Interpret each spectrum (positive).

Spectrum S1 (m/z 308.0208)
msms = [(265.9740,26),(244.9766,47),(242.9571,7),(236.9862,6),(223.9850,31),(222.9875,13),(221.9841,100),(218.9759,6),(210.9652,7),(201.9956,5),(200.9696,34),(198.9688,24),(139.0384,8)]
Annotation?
Reads as inorganic or metal-containing ion. RT 192 s.

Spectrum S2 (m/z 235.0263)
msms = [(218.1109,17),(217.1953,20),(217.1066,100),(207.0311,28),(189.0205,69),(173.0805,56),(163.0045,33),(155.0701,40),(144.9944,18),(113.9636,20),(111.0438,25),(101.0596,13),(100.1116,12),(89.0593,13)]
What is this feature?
Mass differences fit CO to 207.0311, CH2O2 to 189.0205, SO3 to 155.0701. By mass alone: 155.0701 C8H11O3+, 111.0438 C6H7O2+, 89.0593 C4H9O2+. Formula: undetermined. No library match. RT 193 s.

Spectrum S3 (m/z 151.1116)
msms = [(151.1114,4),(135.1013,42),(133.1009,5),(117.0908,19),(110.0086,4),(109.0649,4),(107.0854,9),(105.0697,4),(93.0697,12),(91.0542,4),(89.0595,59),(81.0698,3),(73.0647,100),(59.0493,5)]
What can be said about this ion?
Mass differences fit C6H6 to 73.0647. Ion formula C10H15O+; adduct and structure open. Much of the strong signal is not assigned to this ion. RT 193 s.

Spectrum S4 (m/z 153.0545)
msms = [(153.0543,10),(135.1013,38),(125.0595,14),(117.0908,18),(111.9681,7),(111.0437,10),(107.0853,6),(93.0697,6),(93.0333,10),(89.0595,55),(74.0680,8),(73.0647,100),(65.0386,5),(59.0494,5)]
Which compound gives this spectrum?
Mass differences fit CO to 125.0595, C2H2O to 111.0437. Ion formula C8H9O3+; adduct and structure open. RT 194 s.

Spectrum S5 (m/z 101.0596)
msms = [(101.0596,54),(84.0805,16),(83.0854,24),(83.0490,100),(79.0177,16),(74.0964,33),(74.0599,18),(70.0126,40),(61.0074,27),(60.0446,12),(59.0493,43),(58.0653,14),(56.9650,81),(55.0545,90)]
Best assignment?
Mass differences fit H2O to 83.0490, C2H2O to 59.0493, CH2O2 to 55.0545. By mass alone: 83.0490 C5H7O+, 59.0493 C3H7O+, 55.0545 C4H7+. Formula: undetermined. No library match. RT 194 s.

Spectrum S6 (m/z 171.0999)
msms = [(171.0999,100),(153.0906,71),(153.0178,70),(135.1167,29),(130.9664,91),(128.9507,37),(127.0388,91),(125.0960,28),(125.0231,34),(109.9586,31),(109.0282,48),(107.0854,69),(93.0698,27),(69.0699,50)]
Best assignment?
Tentative composition C7H16NaO3+. This ion alone may not settle the call. Much of the strong signal is not assigned to this ion. RT 195 s.

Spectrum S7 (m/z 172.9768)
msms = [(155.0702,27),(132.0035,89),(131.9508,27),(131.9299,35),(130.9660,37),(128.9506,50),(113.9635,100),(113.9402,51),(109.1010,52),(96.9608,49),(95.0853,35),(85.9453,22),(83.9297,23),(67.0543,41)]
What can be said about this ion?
Reads as inorganic or metal-containing ion. RT 195 s.

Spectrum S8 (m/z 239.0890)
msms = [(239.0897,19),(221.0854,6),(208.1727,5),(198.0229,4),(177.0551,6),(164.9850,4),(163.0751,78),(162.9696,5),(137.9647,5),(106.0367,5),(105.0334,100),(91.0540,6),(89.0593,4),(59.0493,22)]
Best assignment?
Tentatively Lactone G (AA-DEG), O=C1CCCCC(=O)OCCOCCO1 (C10H16O5, [M+Na]+). This ion alone may not settle the call. RT 196 s.

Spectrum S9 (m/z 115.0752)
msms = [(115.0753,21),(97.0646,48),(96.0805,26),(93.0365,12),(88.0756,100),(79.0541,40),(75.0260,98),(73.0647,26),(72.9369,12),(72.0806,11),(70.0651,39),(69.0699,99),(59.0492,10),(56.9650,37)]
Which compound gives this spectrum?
Mass differences fit H2O to 97.0646, 2 H2O to 79.0541, C2H2O to 73.0647, CH2O2 to 69.0699. By mass alone: 97.0646 C6H9O+, 70.0651 C4H8N+, 69.0699 C5H9+. Formula: undetermined. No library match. RT 197 s.

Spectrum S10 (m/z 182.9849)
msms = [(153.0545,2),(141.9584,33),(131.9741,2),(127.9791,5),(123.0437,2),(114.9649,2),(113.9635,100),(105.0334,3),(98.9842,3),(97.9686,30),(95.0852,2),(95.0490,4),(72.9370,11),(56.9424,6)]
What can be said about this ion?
Reads as inorganic or metal-containing ion. RT 197 s.

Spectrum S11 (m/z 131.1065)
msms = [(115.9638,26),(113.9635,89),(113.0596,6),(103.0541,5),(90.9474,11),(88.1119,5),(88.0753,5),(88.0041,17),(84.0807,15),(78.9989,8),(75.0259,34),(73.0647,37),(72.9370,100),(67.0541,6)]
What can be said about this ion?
By mass alone: 84.0807 C5H10N+, 73.0647 C4H9O+. Formula: undetermined. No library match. RT 198 s.

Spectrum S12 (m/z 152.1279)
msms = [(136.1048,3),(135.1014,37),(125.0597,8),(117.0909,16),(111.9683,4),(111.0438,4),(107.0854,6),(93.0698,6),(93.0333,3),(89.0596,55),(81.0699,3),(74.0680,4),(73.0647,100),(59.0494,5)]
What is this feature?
Mass differences fit NH3 to 135.1014, H2O + NH3 to 117.0909. Tentatively 2-(2-Ethoxyethoxy)ethanol, CCOCCOCCO (C6H14O3, [M+NH4]+). Likely class: Organooxygen compounds. RT 198 s.
Possible structures for C6H14O3 [M+NH4]+ (probability): 54% 2-(2-Ethoxyethoxy)ethanol, CCOCCOCCO | 46% something else

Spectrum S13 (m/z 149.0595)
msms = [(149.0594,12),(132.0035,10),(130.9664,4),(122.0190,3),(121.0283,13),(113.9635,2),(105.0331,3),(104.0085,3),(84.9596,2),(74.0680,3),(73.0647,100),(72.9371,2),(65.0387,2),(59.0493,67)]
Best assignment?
Mass differences fit C2H4 to 121.0283. Ion formula C9H9O2+; adduct and structure open. RT 198 s.

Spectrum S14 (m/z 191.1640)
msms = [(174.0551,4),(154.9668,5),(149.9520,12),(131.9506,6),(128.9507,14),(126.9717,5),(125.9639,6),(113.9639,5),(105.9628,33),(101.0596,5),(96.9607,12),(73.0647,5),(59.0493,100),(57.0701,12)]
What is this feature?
C10H23O3+; most likely C10H22O3 as [M+H]+. No structure assigned. Likely class: Organooxygen compounds. RT 198 s.
Possible structures for C10H22O3 [M+H]+ (probability): 18% 1-(1-butoxypropan-2-yloxy)propan-2-ol, CCCCOCC(C)OCC(C)O | 5% 2-(2-butoxypropoxy)propan-1-ol, CCCCOC(C)COC(C)CO | 77% something else

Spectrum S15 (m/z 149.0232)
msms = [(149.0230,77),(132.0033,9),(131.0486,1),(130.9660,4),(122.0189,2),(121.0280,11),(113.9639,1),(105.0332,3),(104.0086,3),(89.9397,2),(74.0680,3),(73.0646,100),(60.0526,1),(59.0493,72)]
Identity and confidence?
Mass differences fit CO to 121.0280. Ion formula C8H5O3+; adduct and structure open. Possibly formed in the source. Much of the strong signal is not assigned to this ion. RT 199 s.

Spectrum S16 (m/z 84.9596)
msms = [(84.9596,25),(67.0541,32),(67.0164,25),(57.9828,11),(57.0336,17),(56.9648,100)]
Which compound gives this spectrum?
Mass differences fit CO to 56.9648. Formula: undetermined. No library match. RT 199 s.

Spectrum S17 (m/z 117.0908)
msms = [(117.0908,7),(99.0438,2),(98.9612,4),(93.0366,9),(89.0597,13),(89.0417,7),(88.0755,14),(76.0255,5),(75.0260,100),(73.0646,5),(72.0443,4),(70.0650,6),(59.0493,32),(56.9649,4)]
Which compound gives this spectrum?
Mass differences fit C2H4 to 89.0597. Tentative composition C6H13O2+. This scan alone may not settle the call. Much of the strong signal is not assigned to this ion. RT 199 s.

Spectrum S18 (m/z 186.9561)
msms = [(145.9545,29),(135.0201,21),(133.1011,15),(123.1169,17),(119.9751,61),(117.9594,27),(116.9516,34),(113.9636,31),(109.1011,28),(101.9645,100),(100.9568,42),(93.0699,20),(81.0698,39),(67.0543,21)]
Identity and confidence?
Reads as inorganic or metal-containing ion. RT 200 s.

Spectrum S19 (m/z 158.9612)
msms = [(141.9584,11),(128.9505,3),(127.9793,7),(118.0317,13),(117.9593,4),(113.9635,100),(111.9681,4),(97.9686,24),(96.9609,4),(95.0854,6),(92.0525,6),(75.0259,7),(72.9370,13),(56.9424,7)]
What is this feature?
Reads as inorganic or metal-containing ion. RT 200 s.

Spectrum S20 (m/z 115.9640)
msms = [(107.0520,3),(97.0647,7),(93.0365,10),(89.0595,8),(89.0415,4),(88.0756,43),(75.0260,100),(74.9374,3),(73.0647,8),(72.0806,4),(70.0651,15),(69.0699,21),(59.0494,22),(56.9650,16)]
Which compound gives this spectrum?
Formula: undetermined. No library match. RT 201 s.

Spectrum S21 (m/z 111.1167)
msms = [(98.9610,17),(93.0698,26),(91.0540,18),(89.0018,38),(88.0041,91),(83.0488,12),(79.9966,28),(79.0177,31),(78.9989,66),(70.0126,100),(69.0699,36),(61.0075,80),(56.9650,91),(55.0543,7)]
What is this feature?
Mass differences fit C3H6 to 69.0699. Tentative composition C8H15+. Possibly formed in the source. Much of the strong signal is not assigned to this ion. RT 202 s.

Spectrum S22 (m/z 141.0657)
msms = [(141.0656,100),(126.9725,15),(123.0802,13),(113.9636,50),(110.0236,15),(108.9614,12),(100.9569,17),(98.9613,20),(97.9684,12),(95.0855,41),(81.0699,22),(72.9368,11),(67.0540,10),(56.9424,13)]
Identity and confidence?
Mass differences fit CH5N to 110.0236. C6H9N2O2+; most likely C6H8N2O2 as [M+H]+. No structure assigned. Much of the strong signal is not assigned to this ion. RT 203 s.

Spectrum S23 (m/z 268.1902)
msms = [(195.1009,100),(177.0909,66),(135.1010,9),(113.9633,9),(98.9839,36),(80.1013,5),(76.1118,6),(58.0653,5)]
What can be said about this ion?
Ion formula C15H26NO3+; adduct and structure open. Much of the strong signal is not assigned to this ion. RT 203 s.

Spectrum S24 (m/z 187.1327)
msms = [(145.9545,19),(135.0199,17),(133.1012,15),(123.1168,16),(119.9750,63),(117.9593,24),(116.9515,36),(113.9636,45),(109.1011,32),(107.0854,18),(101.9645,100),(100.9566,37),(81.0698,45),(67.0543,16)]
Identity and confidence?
Mass differences fit 3 H2O to 133.1012, CH2O2 + H2O to 123.1168. C10H19O3+; most likely C10H18O3 as [M+H]+. No structure assigned. Much of the strong signal is not assigned to this ion. RT 203 s.

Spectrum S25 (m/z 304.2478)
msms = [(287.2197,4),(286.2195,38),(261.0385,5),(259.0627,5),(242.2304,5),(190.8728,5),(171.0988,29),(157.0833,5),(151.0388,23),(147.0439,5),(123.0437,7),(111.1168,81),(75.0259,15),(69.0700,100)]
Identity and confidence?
Tentatively 2,2,4-Trimethyl-1,3-pentadienol diisobutyrate, CC(C)C(=O)OCC(C)(C)C(OC(=O)C(C)C)C(C)C (C16H30O4, [M+NH4]+). Likely class: Carboxylic acids and derivatives. RT 205 s.
Possible structures for C16H30O4 [M+NH4]+ (probability): 64% 2,2,4-Trimethyl-1,3-pentadienol diisobutyrate, CC(C)C(=O)OCC(C)(C)C(OC(=O)C(C)C)C(C)C | 36% something else

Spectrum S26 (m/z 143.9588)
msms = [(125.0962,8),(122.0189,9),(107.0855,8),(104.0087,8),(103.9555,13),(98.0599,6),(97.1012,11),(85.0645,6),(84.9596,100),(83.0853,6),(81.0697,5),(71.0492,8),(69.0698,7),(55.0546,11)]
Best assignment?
Formula: undetermined. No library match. RT 206 s.

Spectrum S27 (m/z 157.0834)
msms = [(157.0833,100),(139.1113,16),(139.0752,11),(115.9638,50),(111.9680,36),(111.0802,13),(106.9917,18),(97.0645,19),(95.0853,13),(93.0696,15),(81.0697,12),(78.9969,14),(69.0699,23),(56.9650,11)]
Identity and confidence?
Tentative composition C6H14NaO3+. This scan alone may not settle the call. Much of the strong signal is not assigned to this ion. RT 208 s.

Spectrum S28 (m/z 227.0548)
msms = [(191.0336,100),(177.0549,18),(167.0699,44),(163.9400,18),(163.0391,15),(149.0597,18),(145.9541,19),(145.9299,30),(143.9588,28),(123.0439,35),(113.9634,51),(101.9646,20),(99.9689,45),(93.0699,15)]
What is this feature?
Mass differences fit 2 H2O to 191.0336, CH2O2 + H2O to 163.0391. C10H11O6+; most likely C10H10O6 as [M+H]+. No structure assigned. RT 213 s.

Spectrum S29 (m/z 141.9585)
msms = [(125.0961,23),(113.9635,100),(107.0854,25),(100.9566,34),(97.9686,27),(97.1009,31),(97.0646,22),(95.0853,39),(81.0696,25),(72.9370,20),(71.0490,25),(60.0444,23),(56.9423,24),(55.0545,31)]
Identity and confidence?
Likely iron adduct ion: FeC3H4NO2+. RT 216 s.

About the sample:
Organisms in the study include: Aspergillaceae sp., Meruliaceae sp.
Instrument: Q Exactive Plus
Extract: 50/50 methanol/water
Material: unwetted wood shavings
Title: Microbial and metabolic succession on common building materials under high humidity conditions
